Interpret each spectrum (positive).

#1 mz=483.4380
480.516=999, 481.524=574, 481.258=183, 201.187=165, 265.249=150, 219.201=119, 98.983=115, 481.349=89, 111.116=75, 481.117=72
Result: Ion formula probably C30H59O4+. Much of the strong signal is not assigned to this ion. Retention time: 9.6 min.

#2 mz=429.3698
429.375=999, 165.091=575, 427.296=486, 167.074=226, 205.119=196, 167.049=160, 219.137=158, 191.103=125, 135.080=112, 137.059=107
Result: Low-mass fragments fit 135.080 C9H11O+. No confident formula. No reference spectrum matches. Retention time: 9.3 min.

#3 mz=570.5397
570.545=999 (precursor), 552.532=409 (C35H70NO3+), 284.295=274, 553.540=213, 266.286=70, 534.522=55 (C35H68NO2+), 254.285=55, 552.491=47, 285.296=45, 568.570=43
Result: A weak lead: Cer 35:0;O3, C35H71NO4, [M+H]+. A better scan would help confirm this. Retention time: 9.6 min.

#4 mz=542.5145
542.514=999 (precursor), 524.500=453 (C33H66NO3+), 270.276=313 (C17H36NO+), 525.512=161, 523.467=141, 203.131=111, 506.493=111, 540.531=102, 252.268=85 (C17H34N+), 283.262=62 (C18H35O2+)
Result: C33H68NO4+; most likely C33H67NO4 as [M+H]+. No structure assigned. Retention time: 9.1 min.

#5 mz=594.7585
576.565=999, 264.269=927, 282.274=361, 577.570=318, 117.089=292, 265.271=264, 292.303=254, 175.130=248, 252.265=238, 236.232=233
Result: No confident formula. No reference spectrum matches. Retention time: 9.2 min.

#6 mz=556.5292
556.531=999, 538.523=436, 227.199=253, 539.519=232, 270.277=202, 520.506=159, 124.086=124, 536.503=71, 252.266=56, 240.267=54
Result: Mass differences fit 2 H2O to 520.506. Low-mass fragments fit 124.086 C6H10N3+. No confident formula. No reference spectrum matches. Retention time: 9.3 min.

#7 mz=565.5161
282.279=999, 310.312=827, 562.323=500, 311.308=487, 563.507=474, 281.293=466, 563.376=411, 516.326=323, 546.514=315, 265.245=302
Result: Ion formula probably C36H69O4+. Much of the strong signal is not assigned to this ion. Retention time: 9.5 min.

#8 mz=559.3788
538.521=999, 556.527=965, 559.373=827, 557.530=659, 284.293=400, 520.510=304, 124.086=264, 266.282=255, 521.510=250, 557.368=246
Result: No confident formula. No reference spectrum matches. Retention time: 9.5 min.

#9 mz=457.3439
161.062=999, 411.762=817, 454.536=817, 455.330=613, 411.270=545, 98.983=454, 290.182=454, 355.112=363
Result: Ion formula probably C28H45N2O3+. A better scan would help confirm this. Retention time: 9.5 min.

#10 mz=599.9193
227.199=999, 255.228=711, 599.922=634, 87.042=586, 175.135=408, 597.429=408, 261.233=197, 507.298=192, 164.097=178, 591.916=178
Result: Low-mass fragments fit 87.042 C4H7O2+. No confident formula. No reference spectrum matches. Retention time: 9.0 min.

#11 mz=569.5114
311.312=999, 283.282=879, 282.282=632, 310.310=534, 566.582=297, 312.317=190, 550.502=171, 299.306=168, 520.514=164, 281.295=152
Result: Ion formula C35H69O5+; adduct and structure open. A better scan would help confirm this. Much of the strong signal is not assigned to this ion. Retention time: 9.3 min.

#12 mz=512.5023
512.504=999 (precursor), 494.490=743 (C32H64NO2+), 492.482=520, 270.279=281 (C17H36NO+), 495.499=194, 493.475=189, 252.266=171 (C17H34N+), 510.502=127, 288.291=117, 476.482=109 (C32H62NO+)
Result: C32H66NO3+; most likely C32H65NO3 as [M+H]+. No structure assigned. A better scan would help confirm this. Retention time: 9.3 min.

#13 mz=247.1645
124.086=999 (C6H10N3+), 247.165=201 (precursor), 206.141=171, 148.085=88 (C8H10N3+), 200.200=67, 165.082=65, 147.114=55, 125.087=53
Result: Ion formula probably C12H19N6+. A better scan would help confirm this. Retention time: 9.5 min.

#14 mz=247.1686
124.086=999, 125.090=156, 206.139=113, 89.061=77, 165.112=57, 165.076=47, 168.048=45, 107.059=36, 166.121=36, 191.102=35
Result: Ion formula probably C16H23O2+. A better scan would help confirm this. Much of the strong signal is not assigned to this ion. Retention time: 9.6 min.

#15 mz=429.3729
429.371=999 (precursor), 165.089=661 (C10H13O2+), 427.298=541, 205.122=124 (C13H17O2+), 166.085=111, 191.103=103, 149.129=99, 427.240=78, 401.341=76 (C27H45O2+), 177.127=74 (C12H17O+)
Result: Ion formula C29H49O2+; adduct and structure open. A better scan would help confirm this. Retention time: 9.7 min.

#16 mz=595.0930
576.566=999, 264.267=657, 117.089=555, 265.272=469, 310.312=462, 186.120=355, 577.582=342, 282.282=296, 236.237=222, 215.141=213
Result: No confident formula. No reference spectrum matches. Retention time: 9.2 min.

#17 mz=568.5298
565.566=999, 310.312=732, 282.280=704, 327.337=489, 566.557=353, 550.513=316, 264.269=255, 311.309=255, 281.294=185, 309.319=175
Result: Ion formula C35H70NO4+; adduct and structure open. A better scan would help confirm this. Retention time: 9.5 min.

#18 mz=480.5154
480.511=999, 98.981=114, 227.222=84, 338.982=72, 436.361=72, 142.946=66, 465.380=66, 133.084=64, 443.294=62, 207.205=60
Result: Ion formula probably C32H66NO+. A better scan would help confirm this. Retention time: 9.4 min.

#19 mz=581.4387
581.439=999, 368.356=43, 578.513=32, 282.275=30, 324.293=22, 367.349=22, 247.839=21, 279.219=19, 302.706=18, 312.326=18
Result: Ion formula probably C32H62NaO7+. This ion alone may not settle the call. Retention time: 9.2 min.

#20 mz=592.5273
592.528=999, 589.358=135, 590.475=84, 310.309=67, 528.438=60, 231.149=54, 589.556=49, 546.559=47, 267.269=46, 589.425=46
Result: Ion formula probably C37H70NO4+. A better scan would help confirm this. Retention time: 9.7 min.

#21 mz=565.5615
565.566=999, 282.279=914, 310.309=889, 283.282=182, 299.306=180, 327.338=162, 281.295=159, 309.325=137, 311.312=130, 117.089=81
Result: Ion formula C36H73N2O2+; adduct and structure open. A better scan would help confirm this. Retention time: 9.1 min.

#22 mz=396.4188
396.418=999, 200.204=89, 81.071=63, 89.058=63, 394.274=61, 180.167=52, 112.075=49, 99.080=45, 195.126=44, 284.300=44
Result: Ion formula probably C26H54NO+. A better scan would help confirm this. Retention time: 9.4 min.

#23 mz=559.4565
227.200=999 (C14H27O2+), 124.086=122, 367.350=93, 255.236=91, 227.163=80 (C13H23O3+), 228.202=80, 283.264=69, 310.311=64, 368.363=57, 199.179=55
Result: Ion formula probably C32H63O7+. Retention time: 9.2 min.
Chance of each structure for C32H62O7 [M+H]+: CCCCCCCCCCCC(=O)OCCOCCOCCOCCOC(=O)CCCCCCCCCCC 14%; other 86%

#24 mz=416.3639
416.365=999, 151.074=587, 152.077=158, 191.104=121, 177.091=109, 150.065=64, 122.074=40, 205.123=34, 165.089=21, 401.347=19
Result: Formula candidates: C24H51NO2P+, score 0.08. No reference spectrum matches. Retention time: 9.4 min.

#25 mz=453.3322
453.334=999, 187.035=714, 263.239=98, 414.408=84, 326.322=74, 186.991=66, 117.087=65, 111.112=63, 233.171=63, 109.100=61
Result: Ion formula probably C30H45O3+. A better scan would help confirm this. Retention time: 9.2 min.

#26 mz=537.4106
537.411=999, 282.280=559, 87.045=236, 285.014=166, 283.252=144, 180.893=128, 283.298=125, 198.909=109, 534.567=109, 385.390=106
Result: Ion formula probably C30H58NaO6+. This ion alone may not settle the call. Retention time: 9.3 min.

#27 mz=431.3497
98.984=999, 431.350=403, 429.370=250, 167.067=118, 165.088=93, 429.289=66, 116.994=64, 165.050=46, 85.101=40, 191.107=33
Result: Ion formula probably C28H47O3+. A better scan would help confirm this. Much of the strong signal is not assigned to this ion. Retention time: 9.1 min.

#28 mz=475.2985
98.983=999 (H4O4P+), 267.173=257 (C19H23O+), 435.355=195, 473.308=137, 363.181=105, 307.100=72, 364.177=71, 268.177=70, 436.362=64, 473.269=56
Result: Ion formula probably C28H44O4P+. A better scan would help confirm this. Retention time: 9.0 min.

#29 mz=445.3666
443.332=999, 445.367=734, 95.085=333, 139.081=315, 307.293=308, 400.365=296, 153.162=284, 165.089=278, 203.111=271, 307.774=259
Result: Ion formula C29H49O3+; adduct and structure open. A better scan would help confirm this. Retention time: 9.0 min.

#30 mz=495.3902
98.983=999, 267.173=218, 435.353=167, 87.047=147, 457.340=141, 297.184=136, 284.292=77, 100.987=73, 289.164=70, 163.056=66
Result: No confident formula. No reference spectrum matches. Retention time: 9.0 min.

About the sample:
Sample origin: Homo sapiens
MS platform: maXis impact HD
Study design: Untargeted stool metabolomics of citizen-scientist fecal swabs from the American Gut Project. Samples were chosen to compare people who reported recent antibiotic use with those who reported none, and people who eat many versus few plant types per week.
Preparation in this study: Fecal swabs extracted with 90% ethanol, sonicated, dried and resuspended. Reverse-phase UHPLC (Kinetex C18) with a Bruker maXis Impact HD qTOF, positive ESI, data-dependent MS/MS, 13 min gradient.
Material: stool (fecal swab)
Method: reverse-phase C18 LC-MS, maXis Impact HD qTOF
Extract: 90% ethanol-water
Data set: American Gut Phase 1 - Metabolomics
Keywords: human, stool, fecal, metabolome
